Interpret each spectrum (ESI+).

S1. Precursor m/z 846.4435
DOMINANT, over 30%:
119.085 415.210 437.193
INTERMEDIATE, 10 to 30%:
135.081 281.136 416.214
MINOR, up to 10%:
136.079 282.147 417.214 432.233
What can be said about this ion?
Best ion formula, uncertain: C48H64NO12+. This ion alone may not settle the call. Eluted at 6.1 min.
Peaks:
- 437.193 = C26H29O6+
- 432.233 = C31H30NO+
- 415.210 = C24H31O6+
- 281.136 = C15H21O5+
- 135.081 = C9H11O+
- 119.085 = C9H11+

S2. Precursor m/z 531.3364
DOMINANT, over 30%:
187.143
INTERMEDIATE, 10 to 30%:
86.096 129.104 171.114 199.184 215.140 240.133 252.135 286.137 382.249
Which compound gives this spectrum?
Fragments with one fitting formula: 86.096 C5H12N+. Often a marker: 86.096 (leucine or isoleucine immonium); isomers are possible. No formula scored well. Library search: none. Eluted at 4.3 min.

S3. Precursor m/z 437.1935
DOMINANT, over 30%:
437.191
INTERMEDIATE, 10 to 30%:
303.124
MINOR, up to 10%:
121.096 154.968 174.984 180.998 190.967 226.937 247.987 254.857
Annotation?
Best ion formula, uncertain: C24H30NaO6+. This scan alone may not settle the call. Eluted at 5.9 min.

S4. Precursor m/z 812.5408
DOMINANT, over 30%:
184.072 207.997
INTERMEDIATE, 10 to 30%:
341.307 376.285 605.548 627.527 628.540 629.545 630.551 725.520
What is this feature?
Tentatively the lipid PS 38:4 (C44H78NO10P, [M+H]+). Eluted at 5.8 min.
Peaks:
- 628.540 = C37H75NO4P+
- 605.548 = C39H73O4+
- 376.285 = C23H38NO3+
- 341.307 = C24H39N+•

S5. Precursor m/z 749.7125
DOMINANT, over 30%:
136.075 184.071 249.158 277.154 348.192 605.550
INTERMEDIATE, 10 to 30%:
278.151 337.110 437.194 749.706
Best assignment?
Formula candidates: C47H93N2O4+ 0.61. Under C47H93N2O4+: fragments: 605.550 C39H73O4+, 249.158 C14H21N2O2+, 136.075 C8H10NO+. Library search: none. Eluted at 6.2 min.

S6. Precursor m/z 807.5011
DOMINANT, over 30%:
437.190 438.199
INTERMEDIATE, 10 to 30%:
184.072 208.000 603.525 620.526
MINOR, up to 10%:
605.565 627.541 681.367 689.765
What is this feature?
Best ion formula, uncertain: C46H72NaO10+. Eluted at 6.0 min.

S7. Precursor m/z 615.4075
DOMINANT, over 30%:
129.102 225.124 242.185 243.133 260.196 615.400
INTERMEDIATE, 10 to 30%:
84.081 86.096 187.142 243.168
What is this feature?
C29H55N6O8+; most likely C29H54N6O8 as [M+H]+. No structure assigned. Eluted at 4.1 min.
Peaks:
- 615.400 = C29H55N6O8+ precursor
- 260.196 = C12H26N3O3+
- 243.133 = C11H19N2O4+
- 242.185 = C12H24N3O2+
- 225.124 = C11H17N2O3+
- 129.102 = C6H13N2O+
- 86.096 = C5H12N+
- 84.081 = C5H10N+

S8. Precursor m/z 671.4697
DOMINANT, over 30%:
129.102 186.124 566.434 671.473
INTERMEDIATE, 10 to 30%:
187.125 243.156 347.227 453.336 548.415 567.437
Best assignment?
C33H63N6O8+; most likely C33H62N6O8 as [M+H]+. No structure assigned. Eluted at 5.9 min.
Peaks:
- 671.473 = C33H63N6O8+ precursor
- 566.434 = C28H60N3O8+
- 347.227 = C15H31N4O5+
- 243.156 = C9H19N6O2+
- 129.102 = C6H13N2O+

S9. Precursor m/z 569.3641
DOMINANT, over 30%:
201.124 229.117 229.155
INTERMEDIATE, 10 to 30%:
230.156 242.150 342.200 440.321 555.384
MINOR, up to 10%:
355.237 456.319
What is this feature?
Best ion formula, uncertain: C27H49N6O7+. This scan alone may not settle the call. Eluted at 4.5 min.
Peaks:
- 456.319 = C22H42N5O5+
- 440.321 = C22H42N5O4+
- 242.150 = C11H20N3O3+
- 229.155 = C11H21N2O3+
- 201.124 = C9H17N2O3+

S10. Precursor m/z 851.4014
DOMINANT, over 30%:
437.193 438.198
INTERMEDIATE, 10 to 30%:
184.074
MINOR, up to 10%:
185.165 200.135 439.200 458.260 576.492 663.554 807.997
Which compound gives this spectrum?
Best ion formula, uncertain: C48H60NaO12+. Eluted at 5.9 min.

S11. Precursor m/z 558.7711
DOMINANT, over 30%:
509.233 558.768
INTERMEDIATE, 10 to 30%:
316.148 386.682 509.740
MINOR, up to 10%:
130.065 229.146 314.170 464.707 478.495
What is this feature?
Fragments with one fitting formula: 130.065 C9H8N+. Often a marker: 130.065 (indole methylene); isomers are possible. No formula scored well. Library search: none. Eluted at 4.0 min.

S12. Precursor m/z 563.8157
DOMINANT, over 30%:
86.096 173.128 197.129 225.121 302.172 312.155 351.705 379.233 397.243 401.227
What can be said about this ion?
Fragments with one fitting formula: 86.096 C5H12N+. Often a marker: 86.096 (leucine or isoleucine immonium); isomers are possible. No formula scored well. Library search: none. Eluted at 4.4 min.

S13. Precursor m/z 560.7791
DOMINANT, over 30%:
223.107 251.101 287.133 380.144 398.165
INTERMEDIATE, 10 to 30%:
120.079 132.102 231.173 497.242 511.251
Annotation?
No formula scored well. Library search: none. Eluted at 3.9 min.

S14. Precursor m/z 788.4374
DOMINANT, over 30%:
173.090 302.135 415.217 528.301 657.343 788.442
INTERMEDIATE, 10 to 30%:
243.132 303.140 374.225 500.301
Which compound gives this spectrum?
C35H62N7O13+; most likely C35H61N7O13 as [M+H]+. No structure assigned. Eluted at 4.0 min.
Peaks:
- 788.442 = C35H62N7O13+ precursor
- 657.343 = C29H49N6O11+
- 374.225 = C12H32N5O8+
- 243.132 = C9H17N5O3+•

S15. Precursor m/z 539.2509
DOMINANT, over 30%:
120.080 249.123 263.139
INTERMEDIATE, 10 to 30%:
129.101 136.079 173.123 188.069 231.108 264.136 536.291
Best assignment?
Best ion formula, uncertain: C28H35N4O7+. This scan alone may not settle the call. Eluted at 4.1 min.
Peaks:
- 263.139 = C14H19N2O3+
- 249.123 = C13H17N2O3+
- 231.108 = C8H15N4O4+
- 188.069 = C9H8N4O+•
- 120.080 = C8H10N+

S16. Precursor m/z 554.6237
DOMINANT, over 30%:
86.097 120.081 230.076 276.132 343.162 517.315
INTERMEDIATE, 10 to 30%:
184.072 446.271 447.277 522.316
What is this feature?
Fragments with one fitting formula: 120.081 C8H10N+, 86.097 C5H12N+. Often a marker: 120.081 (phenylalanine immonium); isomers are possible. No formula scored well. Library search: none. Eluted at 4.3 min.

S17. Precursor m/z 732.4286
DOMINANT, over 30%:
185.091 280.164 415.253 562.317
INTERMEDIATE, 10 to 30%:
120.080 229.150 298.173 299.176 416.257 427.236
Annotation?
C36H58N7O9+; most likely C36H57N7O9 as [M+H]+. No structure assigned. This scan alone may not settle the call. Eluted at 4.1 min.
Peaks:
- 299.176 = C18H23N2O2+
- 280.164 = C14H22N3O3+
- 185.091 = C8H13N2O3+
- 120.080 = C8H10N+

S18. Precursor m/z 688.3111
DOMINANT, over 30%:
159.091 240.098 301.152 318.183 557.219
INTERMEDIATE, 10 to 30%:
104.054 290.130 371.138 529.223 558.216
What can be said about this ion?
Fragments with one fitting formula: 159.091 C10H11N2+. Often a marker: 159.091 (tryptophan immonium); isomers are possible. No formula scored well. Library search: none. Eluted at 4.3 min.

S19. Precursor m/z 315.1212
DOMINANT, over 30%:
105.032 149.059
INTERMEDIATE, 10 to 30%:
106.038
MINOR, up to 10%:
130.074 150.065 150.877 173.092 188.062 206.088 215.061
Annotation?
Likely Diethylene glycol dibenzoate, O=C(OCCOCCOC(=O)c1ccccc1)c1ccccc1 (C18H18O5, [M+H]+). Eluted at 6.2 min.
Peaks:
- 149.059 = C9H9O2+ (*CCOC(=O)c1ccccc1)
- 105.032 = C7H5O+ benzoyl
Ranked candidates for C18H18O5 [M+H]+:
- Diethylene glycol dibenzoate, O=C(OCCOCCOC(=O)c1ccccc1)c1ccccc1 71%
- other 29%

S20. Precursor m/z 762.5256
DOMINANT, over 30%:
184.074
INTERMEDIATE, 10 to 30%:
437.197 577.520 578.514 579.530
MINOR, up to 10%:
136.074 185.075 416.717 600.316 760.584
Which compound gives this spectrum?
Probably PS 34:1, C40H76NO10P, as [M+H]+. Eluted at 5.9 min.
Peaks:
- 578.514 = C36H68NO4+
- 577.520 = C37H69O4+

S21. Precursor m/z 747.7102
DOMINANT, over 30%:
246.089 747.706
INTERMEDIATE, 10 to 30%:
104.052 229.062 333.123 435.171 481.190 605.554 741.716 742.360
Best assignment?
No formula scored well. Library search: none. Eluted at 5.0 min.

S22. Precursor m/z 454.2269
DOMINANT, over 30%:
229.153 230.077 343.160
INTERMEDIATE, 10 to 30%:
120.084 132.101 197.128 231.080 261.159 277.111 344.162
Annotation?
No formula scored well. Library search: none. Eluted at 4.0 min.

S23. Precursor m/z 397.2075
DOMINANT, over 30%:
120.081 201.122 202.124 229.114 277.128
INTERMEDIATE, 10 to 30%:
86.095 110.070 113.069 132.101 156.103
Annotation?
Best ion formula, uncertain: C18H29N4O6+. This scan alone may not settle the call. Eluted at 4.0 min.

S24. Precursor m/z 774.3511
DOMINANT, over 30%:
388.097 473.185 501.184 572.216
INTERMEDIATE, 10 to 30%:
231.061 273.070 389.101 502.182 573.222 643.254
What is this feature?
No formula scored well. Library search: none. Eluted at 3.8 min.

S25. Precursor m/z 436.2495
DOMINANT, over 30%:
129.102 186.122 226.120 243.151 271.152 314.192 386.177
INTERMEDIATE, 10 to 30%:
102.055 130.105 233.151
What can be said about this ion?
Fragments with one fitting formula: 102.055 C4H8NO2+. No formula scored well. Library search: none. Eluted at 3.9 min.

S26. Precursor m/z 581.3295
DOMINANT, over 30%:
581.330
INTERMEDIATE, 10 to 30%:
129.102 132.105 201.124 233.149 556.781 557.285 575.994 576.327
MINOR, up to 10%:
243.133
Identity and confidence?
Fragments with one fitting formula: 129.102 C6H13N2O+. No formula scored well. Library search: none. Eluted at 3.9 min.

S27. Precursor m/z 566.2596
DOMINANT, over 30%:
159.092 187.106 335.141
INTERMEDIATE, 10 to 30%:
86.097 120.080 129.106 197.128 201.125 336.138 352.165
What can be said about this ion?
Best ion formula, uncertain: C29H36N5O7+. Eluted at 4.2 min.
Peaks:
- 352.165 = C20H22N3O3+
- 201.125 = C12H15N3+•
- 197.128 = C10H17N2O2+
- 159.092 = C10H11N2+
- 120.080 = C8H10N+
Ranked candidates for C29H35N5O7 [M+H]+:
- CC(C)C(NC(=O)C(N)CC(=O)O)C(=O)NC(Cc1c[nH]c2ccccc12)C(=O)NC(Cc1ccccc1)C(=O)O (in silico) 5%
- CC(C)(C)OC(=O)NC(CC(N)=O)C(=O)NC(Cc1ccccc1)C(=O)NC(Cc1c[nH]c2ccccc12)C(=O)O 3%
- CC(C)C(N)C(=O)NC(CC(=O)O)C(=O)NC(Cc1c[nH]c2ccccc12)C(=O)NC(Cc1ccccc1)C(=O)O (in silico) 3%
- other 89%

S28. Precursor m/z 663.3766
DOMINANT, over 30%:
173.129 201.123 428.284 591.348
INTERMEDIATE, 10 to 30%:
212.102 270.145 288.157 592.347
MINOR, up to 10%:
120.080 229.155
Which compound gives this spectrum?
Fragments with one fitting formula: 120.080 C8H10N+. No formula scored well. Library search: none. Eluted at 4.5 min.

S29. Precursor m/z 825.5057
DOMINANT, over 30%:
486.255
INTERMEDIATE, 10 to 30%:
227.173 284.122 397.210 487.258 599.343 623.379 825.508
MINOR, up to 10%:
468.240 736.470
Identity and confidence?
Best ion formula, uncertain: C39H69N8O11+. This scan alone may not settle the call. Eluted at 4.1 min.
Peaks:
- 825.508 = C39H69N8O11+ precursor
- 599.343 = C31H51O11+
- 486.255 = C21H36N5O8+
- 227.173 = C8H19N8+

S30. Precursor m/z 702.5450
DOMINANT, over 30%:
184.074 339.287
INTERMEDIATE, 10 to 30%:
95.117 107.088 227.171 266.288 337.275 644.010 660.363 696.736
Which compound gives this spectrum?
Best ion formula, uncertain: C39H77NO7P+. This scan alone may not settle the call. Eluted at 5.8 min.
Peaks:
- 339.287 = C21H39O3+
- 337.275 = C21H37O3+

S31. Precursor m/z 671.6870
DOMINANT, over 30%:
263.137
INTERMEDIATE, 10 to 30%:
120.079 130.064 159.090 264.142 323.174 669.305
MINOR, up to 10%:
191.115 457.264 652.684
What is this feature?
Fragments with one fitting formula: 159.090 C10H11N2+, 130.064 C9H8N+. Often a marker: 159.090 (tryptophan immonium); isomers are possible. No formula scored well. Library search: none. Eluted at 3.9 min.

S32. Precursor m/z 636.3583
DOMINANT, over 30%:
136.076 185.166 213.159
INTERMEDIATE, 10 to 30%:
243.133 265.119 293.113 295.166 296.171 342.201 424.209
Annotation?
C31H50N5O9+; most likely C31H49N5O9 as [M+H]+. No structure assigned. Eluted at 3.8 min.
Peaks:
- 342.201 = C16H28N3O5+
- 295.166 = C15H23N2O4+
- 293.113 = C14H17N2O5+
- 265.119 = C13H17N2O4+
- 243.133 = C11H19N2O4+
- 213.159 = C11H21N2O2+
- 185.166 = C10H21N2O+
- 136.076 = C8H10NO+
Ranked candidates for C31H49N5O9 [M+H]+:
- CC(C)CC(N)C(=O)NC(C(=O)NC(CCC(=O)O)C(=O)NC(Cc1ccc(O)cc1)C(=O)NC(CC(C)C)C(=O)O)C(C)C (in silico) 5%
- CCC(C)C(NC(=O)C(Cc1ccc(O)cc1)NC(=O)C(N)CC(=O)O)C(=O)NC(C(=O)NC(CC(C)C)C(=O)O)C(C)CC 4%
- CC(C)CC(N)C(=O)NC(C(=O)NC(CC(C)C)C(=O)NC(CCC(=O)O)C(=O)NC(Cc1ccc(O)cc1)C(=O)O)C(C)C (in silico) 3%
- other 88%

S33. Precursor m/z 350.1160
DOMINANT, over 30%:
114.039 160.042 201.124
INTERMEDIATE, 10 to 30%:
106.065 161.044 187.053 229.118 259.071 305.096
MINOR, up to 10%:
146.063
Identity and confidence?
Likely Ampicillin, CC1(C)SC2C(NC(=O)C(N)c3ccccc3)C(=O)N2C1C(=O)O or a close isomer (C16H19N3O4S, [M+H]+). Eluted at 4.4 min.
Peaks:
- 305.096 = C15H17N2O3S+ (CH3NO lost)
- 259.071 = C13H11N2O4+ (C3H9NS lost)
- 229.118 = C10H17N2O4+
- 160.042 = C6H10NO2S+
- 146.063 = C6H12NOS+
- 106.065 = C7H8N+
Ranked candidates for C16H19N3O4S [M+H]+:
- Ampicillin, CC1(C)SC2C(NC(=O)C(N)c3ccccc3)C(=O)N2C1C(=O)O 81%
- other 19%

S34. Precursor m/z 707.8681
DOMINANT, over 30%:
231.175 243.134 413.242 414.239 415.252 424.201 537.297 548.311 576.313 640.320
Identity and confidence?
No formula scored well. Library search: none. Eluted at 4.0 min.

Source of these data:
Organism: Homo sapiens
Acquired on: maXis
Study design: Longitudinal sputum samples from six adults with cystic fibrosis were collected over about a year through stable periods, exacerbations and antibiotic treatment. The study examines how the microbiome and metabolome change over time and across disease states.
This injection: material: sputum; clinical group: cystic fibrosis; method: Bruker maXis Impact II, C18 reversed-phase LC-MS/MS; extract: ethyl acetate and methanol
Title: Longitudinal CF Sputum Samples
